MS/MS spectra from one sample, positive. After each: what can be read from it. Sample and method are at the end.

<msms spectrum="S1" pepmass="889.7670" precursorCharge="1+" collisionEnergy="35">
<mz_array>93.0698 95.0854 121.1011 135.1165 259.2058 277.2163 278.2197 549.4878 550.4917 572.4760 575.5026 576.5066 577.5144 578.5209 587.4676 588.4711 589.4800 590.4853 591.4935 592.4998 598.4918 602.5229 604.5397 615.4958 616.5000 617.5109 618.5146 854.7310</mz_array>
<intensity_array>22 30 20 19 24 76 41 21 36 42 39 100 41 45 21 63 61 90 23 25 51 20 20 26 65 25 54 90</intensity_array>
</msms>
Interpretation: Best ion formula, uncertain: C55H102NO7+. The selected precursor is its M+1 isotope peak. tR 10.4 min.

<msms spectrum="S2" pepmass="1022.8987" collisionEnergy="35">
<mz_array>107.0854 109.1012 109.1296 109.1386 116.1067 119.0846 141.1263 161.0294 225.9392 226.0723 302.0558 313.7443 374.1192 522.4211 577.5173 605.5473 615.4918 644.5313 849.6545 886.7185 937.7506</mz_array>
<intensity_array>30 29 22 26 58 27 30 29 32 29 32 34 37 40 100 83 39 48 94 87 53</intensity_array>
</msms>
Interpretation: Low-mass fragments fit 119.0846 C9H11+, 109.1012 C8H13+, 107.0854 C8H11+. Formula: undetermined. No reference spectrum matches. tR 10.4 min.

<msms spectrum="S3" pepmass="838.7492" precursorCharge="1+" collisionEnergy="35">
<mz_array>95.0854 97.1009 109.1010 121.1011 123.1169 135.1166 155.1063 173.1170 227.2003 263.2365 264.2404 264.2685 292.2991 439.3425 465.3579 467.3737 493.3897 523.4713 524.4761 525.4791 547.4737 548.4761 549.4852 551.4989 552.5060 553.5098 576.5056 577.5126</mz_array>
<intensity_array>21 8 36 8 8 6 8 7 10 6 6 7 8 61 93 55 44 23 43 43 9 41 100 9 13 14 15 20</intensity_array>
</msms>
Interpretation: Best ion formula, uncertain: C51H100NO7+. tR 10.4 min.

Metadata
Species: Homo sapiens
MS platform: Obitrap ID-X Tribrid
Study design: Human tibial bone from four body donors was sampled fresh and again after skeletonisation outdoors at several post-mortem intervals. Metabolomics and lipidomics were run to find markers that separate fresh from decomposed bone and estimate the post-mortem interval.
Material: tibial bone
Decomposition stage: Fresh
Method: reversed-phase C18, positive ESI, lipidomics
Time: 2-10 days (fresh, pre-placement)
Clinical group: deceased body donor
Study: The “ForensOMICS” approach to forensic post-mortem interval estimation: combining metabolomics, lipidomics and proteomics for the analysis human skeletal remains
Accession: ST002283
